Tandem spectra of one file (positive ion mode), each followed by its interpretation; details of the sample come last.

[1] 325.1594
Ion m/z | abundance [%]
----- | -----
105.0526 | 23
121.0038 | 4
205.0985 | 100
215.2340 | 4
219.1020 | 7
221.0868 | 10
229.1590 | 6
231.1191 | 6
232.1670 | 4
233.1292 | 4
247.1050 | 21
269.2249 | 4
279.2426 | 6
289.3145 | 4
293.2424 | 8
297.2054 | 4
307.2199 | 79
Ion formula C24H21O+; adduct and structure open. This scan alone may not settle the call. Some main peaks are unassigned, so the spectrum may be mixed. Eluted at 996 s.

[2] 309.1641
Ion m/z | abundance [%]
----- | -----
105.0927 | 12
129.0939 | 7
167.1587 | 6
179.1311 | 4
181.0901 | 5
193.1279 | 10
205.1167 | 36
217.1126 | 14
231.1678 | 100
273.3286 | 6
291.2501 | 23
Ion formula C24H21+; adduct and structure open. This scan alone may not settle the call. Some main peaks are unassigned, so the spectrum may be mixed. Eluted at 974 s.

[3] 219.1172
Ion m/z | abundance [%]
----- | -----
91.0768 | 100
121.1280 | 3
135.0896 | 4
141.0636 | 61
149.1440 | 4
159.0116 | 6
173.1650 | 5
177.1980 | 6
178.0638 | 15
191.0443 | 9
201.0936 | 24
Ion formula C17H15+; adduct and structure open. This scan alone may not settle the call. Some main peaks are unassigned, so the spectrum may be mixed. Eluted at 998 s.

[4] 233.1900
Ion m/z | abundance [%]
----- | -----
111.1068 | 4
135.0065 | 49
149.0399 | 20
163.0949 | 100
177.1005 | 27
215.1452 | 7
Ion formula C16H25O+; adduct and structure open. This scan alone may not settle the call. Some main peaks are unassigned, so the spectrum may be mixed. Eluted at 985 s.

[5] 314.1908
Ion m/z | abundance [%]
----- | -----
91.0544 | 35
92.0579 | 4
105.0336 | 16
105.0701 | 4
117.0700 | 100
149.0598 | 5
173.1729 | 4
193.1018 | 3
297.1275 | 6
Best ion formula, uncertain: C23H24N+. Eluted at 1007 s.
Annotated peaks: 91.0544: C7H7+; 105.0701: C8H9+; 117.0700: C9H9+

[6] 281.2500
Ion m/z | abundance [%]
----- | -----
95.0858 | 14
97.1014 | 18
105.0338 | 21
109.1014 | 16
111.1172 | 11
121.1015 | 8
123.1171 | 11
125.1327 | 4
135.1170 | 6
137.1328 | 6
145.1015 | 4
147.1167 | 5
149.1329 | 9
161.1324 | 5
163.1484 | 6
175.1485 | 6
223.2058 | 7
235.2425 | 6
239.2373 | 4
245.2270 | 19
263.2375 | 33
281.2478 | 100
Formula: undetermined. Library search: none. Eluted at 987 s.

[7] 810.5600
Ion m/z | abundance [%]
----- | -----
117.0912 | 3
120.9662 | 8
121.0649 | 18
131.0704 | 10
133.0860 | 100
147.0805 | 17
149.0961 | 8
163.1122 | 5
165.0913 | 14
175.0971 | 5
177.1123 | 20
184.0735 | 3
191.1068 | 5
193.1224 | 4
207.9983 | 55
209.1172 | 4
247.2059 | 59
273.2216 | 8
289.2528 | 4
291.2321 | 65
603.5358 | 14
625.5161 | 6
Tentatively CCCCCCCCCc1ccc(OCCOCCOCCOCCOCCOCCOCCOCCOCCOCCOCCOCCOCCO)cc1 or a related isomer (C41H76O14, [M+NH4]+). Eluted at 994 s.
Structure candidates for C41H76O14 [M+NH4]+, most likely first: CCCCCCCCCc1ccc(OCCOCCOCCOCCOCCOCCOCCOCCOCCOCCOCCOCCOCCO)cc1 (0.38); CCC(C)CCC(CC)c1ccc(OCCOCCOCCOCCOCCOCCOCCOCCOCCOCCOCCOCCOCCO)cc1 (0.06); CCCCCCC(C)(C)c1ccc(OCCOCCOCCOCCOCCOCCOCCOCCOCCOCCOCCOCCOCCO)cc1 (0.05); CCCCCC(C)(CC)c1ccc(OCCOCCOCCOCCOCCOCCOCCOCCOCCOCCOCCOCCOCCO)cc1 (0.04); not listed (0.47)
Annotated peaks: 121.0649: C8H9O+; 131.0704: C6H11O3+; 133.0860: C6H13O3+; 147.0805: C10H11O+; 149.0961: C10H13O+; 163.1122: C11H15O+; 165.0913: C10H13O2+; 175.0971: C8H15O4+; 177.1123: C8H17O4+; 191.1068: C12H15O2+; 193.1224: C12H17O2+; 209.1172: C12H17O3+; 247.2059: C17H27O+; 273.2216: C19H29O+; 291.2321: C19H31O2+; 603.5358: C39H71O4+

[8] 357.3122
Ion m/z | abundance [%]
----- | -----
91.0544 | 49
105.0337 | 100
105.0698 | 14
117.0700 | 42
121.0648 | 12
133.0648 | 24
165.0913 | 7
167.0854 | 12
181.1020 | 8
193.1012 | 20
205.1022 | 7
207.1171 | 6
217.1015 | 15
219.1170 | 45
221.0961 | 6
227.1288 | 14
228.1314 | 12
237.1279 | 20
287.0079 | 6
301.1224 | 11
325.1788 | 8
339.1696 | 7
Low-mass fragments fit 117.0700 C9H9+, 105.0698 C8H9+, 91.0544 C7H7+. Commonly read as 91.0544 (benzyl or tropylium), though other structures fit. Formula: undetermined. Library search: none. Eluted at 1003 s.

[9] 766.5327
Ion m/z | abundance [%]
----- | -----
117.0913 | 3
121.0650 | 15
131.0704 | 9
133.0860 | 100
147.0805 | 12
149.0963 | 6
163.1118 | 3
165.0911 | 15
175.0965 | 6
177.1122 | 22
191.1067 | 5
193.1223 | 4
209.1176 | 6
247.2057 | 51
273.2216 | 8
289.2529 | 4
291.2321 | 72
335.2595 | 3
Tentatively CCCCCCCCCc1ccc(OCCOCCOCCOCCOCCOCCOCCOCCOCCOCCOCCOCCO)cc1 or a related isomer (C39H72O13, [M+NH4]+). Eluted at 1000 s.
Structure candidates for C39H72O13 [M+NH4]+, most likely first: CCCCCCCCCc1ccc(OCCOCCOCCOCCOCCOCCOCCOCCOCCOCCOCCOCCO)cc1 (0.23); CCC(C)CCC(CC)c1ccc(OCCOCCOCCOCCOCCOCCOCCOCCOCCOCCOCCOCCO)cc1 (0.04); CCCCCCC(C)(C)c1ccc(OCCOCCOCCOCCOCCOCCOCCOCCOCCOCCOCCOCCO)cc1 (0.03); not listed (0.70)
Annotated peaks: 121.0650: C8H9O+; 131.0704: C6H11O3+; 133.0860: C6H13O3+; 147.0805: C10H11O+; 149.0963: C10H13O+; 165.0911: C10H13O2+; 175.0965: C8H15O4+; 177.1122: C8H17O4+; 191.1067: C12H15O2+; 209.1176: C12H17O3+; 247.2057: C17H27O+; 273.2216: C19H29O+; 289.2529: C20H33O+; 291.2321: C19H31O2+

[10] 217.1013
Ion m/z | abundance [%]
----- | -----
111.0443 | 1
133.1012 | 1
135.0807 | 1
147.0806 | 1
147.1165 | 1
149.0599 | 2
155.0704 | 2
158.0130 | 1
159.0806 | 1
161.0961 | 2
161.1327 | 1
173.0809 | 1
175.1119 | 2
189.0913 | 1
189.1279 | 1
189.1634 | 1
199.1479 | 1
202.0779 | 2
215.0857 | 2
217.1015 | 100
Formula: undetermined. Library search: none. Eluted at 977 s.

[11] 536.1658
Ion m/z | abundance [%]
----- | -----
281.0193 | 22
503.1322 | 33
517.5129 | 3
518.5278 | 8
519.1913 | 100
Reads as siloxane background ion. This scan alone may not settle the call. Eluted at 975 s.

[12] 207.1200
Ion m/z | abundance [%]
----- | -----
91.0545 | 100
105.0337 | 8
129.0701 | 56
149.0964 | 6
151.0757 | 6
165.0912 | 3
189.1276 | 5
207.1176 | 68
Low-mass fragments fit 91.0545 C7H7+. Commonly read as 91.0545 (benzyl or tropylium), though other structures fit. Ranked ion formulas (unconfirmed): C13H19S+ (score 0.13, explains 41%). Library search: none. Eluted at 1006 s.

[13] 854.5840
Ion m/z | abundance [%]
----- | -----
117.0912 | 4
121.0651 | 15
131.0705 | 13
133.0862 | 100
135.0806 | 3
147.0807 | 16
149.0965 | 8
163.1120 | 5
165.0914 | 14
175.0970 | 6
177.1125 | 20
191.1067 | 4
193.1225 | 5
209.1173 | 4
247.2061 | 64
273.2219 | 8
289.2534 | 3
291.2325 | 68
Tentatively CCCCCCCCCc1ccc(OCCOCCOCCOCCOCCOCCOCCOCCOCCOCCOCCOCCOCCOCCO)cc1 or a related isomer (C43H80O15, [M+NH4]+). Eluted at 987 s.
Structure candidates for C43H80O15 [M+NH4]+, most likely first: CCCCCCCCCc1ccc(OCCOCCOCCOCCOCCOCCOCCOCCOCCOCCOCCOCCOCCOCCO)cc1 (0.23); CCC(C)CCC(CC)c1ccc(OCCOCCOCCOCCOCCOCCOCCOCCOCCOCCOCCOCCOCCOCCO)cc1 (0.04); CCCCCCC(C)(C)c1ccc(OCCOCCOCCOCCOCCOCCOCCOCCOCCOCCOCCOCCOCCOCCO)cc1 (0.03); not listed (0.70)
Annotated peaks: 117.0912: C6H13O2+; 121.0651: C8H9O+; 131.0705: C6H11O3+; 133.0862: C6H13O3+; 147.0807: C10H11O+; 149.0965: C10H13O+; 163.1120: C11H15O+; 165.0914: C10H13O2+; 175.0970: C8H15O4+; 177.1125: C8H17O4+; 191.1067: C12H15O2+; 193.1225: C12H17O2+; 247.2061: C17H27O+; 273.2219: C19H29O+; 291.2325: C19H31O2+

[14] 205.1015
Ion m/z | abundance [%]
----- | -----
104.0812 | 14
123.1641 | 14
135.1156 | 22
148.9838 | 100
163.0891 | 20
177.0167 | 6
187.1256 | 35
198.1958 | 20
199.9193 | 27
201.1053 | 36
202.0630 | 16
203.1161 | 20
Best ion formula, uncertain: C16H13+. This ion alone may not settle the call. Some main peaks are unassigned, so the spectrum may be mixed. Eluted at 993 s.

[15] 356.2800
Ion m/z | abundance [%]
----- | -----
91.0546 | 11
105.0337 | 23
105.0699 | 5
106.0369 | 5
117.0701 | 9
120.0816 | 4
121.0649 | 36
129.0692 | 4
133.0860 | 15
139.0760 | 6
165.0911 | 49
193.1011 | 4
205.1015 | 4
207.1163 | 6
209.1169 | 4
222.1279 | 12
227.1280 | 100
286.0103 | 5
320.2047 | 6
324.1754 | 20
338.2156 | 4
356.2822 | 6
Tentatively CC(C)(C)CC(C)(C)c1ccc(OCCOCCOCCO)cc1 (C20H34O4, [M+NH4]+). Eluted at 1006 s.
Structure candidates for C20H34O4 [M+NH4]+, most likely first: CC(C)(C)CC(C)(C)c1ccc(OCCOCCOCCO)cc1 (0.52); not listed (0.48)
Annotated peaks: 91.0546: C7H7+; 105.0337: C7H5O+; 105.0699: C8H9+; 117.0701: C9H9+; 121.0649: C8H9O+; 129.0692: C10H9+; 139.0760: C8H11O2+; 165.0911: C10H13O2+; 227.1280: C12H19O4+; 356.2822: precursor

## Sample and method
Source: Homo sapiens
MS platform: LTQ Orbitrap Velos
Time: 48 h
Treatment: icMERS-CoV infection
Method: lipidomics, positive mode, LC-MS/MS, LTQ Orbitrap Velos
Extract: MPLEx chloroform/methanol, lipid phase
Material: primary human airway epithelial cells
Project: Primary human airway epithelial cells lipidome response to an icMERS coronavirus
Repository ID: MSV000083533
